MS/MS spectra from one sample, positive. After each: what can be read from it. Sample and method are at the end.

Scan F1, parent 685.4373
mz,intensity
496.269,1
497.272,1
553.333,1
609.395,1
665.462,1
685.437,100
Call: Ion formula probably C42H63NaO4P+. This ion alone may not settle the call. tR 508 s.

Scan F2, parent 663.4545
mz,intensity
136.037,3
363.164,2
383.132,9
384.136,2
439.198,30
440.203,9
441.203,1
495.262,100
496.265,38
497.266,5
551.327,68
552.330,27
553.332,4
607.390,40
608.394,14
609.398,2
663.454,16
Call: Ion formula probably C42H64O4P+. This ion alone may not settle the call. tR 512 s.

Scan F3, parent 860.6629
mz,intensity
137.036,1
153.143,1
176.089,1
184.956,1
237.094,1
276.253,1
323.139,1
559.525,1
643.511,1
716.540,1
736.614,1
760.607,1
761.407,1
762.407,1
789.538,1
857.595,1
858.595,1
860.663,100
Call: Ion formula probably C49H91NNaO9+. This ion alone may not settle the call. tR 524 s.

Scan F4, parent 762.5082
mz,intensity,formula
120.941,32,
163.987,91,
236.134,8,
239.222,5,
263.224,10,
337.264,6,
350.258,5,
439.215,8,
498.377,27,
499.379,9,
500.389,6,C28H55NO4P+
575.503,100,
576.505,38,
577.510,7,
599.503,36,
600.509,18,
601.513,5,
621.486,71,
622.488,31,
623.495,7,
639.496,5,
672.527,8,
719.466,32,C39H69NaO8P+ (loss of C2H5N)
720.466,17,C39H70NaO8P+•
721.470,5,
759.600,6,
760.611,65,
762.508,63,precursor
Call: Probably PE 36:4, C41H74NO8P, as [M+Na]+. This ion alone may not settle the call. tR 558 s.

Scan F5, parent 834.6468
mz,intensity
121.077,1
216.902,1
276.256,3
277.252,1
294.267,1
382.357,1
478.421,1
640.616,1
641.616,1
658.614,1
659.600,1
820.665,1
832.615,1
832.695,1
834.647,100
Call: Ion formula probably C47H89NNaO9+. This ion alone may not settle the call. tR 525 s.

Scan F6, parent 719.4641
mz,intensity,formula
81.039,4,
95.057,5,
109.074,4,
120.941,24,
121.075,4,
123.091,5,
149.110,3,
161.111,4,
236.133,18,
263.223,13,C14H31O4+
439.218,7,
442.348,8,
457.226,6,
460.359,57,
461.362,10,
480.362,6,
498.376,23,
499.383,3,
575.501,3,
599.502,66,C37H68NaO4+ (loss of C2HO4P)
600.506,32,
601.508,9,
619.469,5,
621.485,100,C39H66NaO4+ (loss of H3PO4)
622.488,46,
623.492,11,
717.446,6,
719.464,38,precursor
Call: Ion formula probably C39H69NaO8P+. tR 552 s.

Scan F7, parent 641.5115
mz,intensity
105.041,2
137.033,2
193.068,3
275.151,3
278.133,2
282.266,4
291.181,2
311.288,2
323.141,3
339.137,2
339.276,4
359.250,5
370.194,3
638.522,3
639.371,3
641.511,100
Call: Ion formula probably C39H70NaO5+. A better scan would help confirm this. tR 532 s.

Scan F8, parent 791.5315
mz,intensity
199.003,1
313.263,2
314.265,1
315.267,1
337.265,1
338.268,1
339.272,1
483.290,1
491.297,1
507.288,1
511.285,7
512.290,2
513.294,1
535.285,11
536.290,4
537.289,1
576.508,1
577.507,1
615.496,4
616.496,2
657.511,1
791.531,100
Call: Ion formula probably C45H75O11+. This ion alone may not settle the call. tR 463 s.

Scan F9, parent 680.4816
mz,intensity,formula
194.083,1,
326.251,2,
364.277,2,
365.099,1,
383.131,2,
419.235,1,
419.301,1,
439.199,18,
440.202,6,
495.263,87,C30H40O4P+ (loss of C12H27N)
496.201,1,
496.267,33,
497.272,6,
551.327,100,C34H48O4P+ (loss of C8H19N)
552.331,41,
553.336,8,
591.279,1,
607.391,78,C38H56O4P+ (loss of C4H11N)
608.395,39,
609.398,6,
610.398,2,
613.481,4,
614.476,2,
663.454,52,C42H64O4P+ (loss of NH3)
664.459,26,
665.466,6,
677.510,1,
677.594,2,
Call: Likely Tris(2,4-di-tert-butylphenyl)phosphate, CC(C)(C)c1ccc(OP(=O)(Oc2ccc(C(C)(C)C)cc2C(C)(C)C)Oc2ccc(C(C)(C)C)cc2C(C)(C)C)c(C(C)(C)C)c1 (C42H63O4P, [M+NH4]+). tR 506 s.
Ranked candidates for C42H63O4P [M+NH4]+: Tris(2,4-di-tert-butylphenyl)phosphate, CC(C)(C)c1ccc(OP(=O)(Oc2ccc(C(C)(C)C)cc2C(C)(C)C)Oc2ccc(C(C)(C)C)cc2C(C)(C)C)c(C(C)(C)C)c1 (80%) | none of these (20%)

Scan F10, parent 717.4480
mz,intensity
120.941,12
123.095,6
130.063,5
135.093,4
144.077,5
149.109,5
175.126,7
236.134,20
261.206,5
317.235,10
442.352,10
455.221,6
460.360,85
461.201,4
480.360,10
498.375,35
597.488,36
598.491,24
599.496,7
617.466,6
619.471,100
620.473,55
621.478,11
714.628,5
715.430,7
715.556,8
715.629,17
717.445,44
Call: C39H67NaO8P+; most likely C39H67O8P as [M+Na]+. No structure assigned. tR 532 s.

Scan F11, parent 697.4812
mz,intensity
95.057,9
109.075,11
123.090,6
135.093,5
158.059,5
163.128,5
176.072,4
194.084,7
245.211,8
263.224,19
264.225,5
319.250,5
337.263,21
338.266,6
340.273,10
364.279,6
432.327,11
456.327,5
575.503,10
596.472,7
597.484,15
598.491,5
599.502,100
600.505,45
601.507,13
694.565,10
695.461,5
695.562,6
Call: C39H70O8P+; most likely C39H69O8P as [M+H]+. No structure assigned. tR 553 s.

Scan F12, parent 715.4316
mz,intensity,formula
93.041,6,
105.042,7,
119.059,6,
120.940,7,
122.070,8,
123.091,7,
163.123,6,
261.204,15,
317.233,6,C17H33O5+
325.210,6,
364.278,10,
411.245,20,
412.246,7,
437.197,11,
456.326,8,
461.196,8,
595.469,39,C37H64NaO4+ (loss of C2HO4P)
596.475,16,
599.503,17,
601.510,7,
617.453,100,C39H62NaO4+ (loss of H3PO4)
618.456,66,
619.460,10,
621.487,10,
712.663,6,
713.478,33,
713.538,14,
715.427,42,precursor
Call: Probably PA 36:6, C39H65O8P, as [M+Na]+. tR 481 s.

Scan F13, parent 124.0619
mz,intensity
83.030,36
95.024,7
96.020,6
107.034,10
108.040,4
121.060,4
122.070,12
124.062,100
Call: Mass differences fit NH3 to 107.034. By mass alone: 95.024 C4H3N2O+. No confident formula. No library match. tR 555 s.

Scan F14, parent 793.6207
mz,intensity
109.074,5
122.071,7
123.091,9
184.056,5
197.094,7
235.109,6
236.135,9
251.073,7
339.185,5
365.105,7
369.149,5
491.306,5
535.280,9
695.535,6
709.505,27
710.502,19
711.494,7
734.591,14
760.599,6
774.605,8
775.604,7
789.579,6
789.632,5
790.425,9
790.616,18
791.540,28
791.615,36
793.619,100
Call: By mass alone: 123.091 C7H11N2+, 122.071 C6H8N3+. No confident formula. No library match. tR 457 s.

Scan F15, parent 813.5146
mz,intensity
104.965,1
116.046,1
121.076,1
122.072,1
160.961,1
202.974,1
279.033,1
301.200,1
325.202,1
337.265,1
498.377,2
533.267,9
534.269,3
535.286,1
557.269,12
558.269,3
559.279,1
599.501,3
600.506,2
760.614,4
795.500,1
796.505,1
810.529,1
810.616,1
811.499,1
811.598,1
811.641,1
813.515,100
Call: Ion formula probably C45H74NaO11+. tR 463 s.

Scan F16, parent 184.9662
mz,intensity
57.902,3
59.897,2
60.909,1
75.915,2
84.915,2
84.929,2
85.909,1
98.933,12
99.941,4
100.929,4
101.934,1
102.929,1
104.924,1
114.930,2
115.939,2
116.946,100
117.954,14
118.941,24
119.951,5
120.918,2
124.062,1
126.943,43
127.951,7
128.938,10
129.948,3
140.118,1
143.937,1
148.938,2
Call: Likely inorganic or metal-containing ion. tR 563 s.

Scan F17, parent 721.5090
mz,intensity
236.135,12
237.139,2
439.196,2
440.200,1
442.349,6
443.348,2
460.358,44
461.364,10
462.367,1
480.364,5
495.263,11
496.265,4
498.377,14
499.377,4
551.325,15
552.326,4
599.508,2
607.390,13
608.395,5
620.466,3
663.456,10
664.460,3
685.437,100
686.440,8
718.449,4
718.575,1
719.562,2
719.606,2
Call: Ion formula probably C44H70N2O4P+. This ion alone may not settle the call. tR 514 s.

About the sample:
Organism: Cortinarius bolderensis
Mass spectrometer: impact HD
Material: mushroom fruiting body tissue
Setting: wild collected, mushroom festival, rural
Extract: methanol
Dataset: Mount Pisgah Mushrooms 2019 Samples
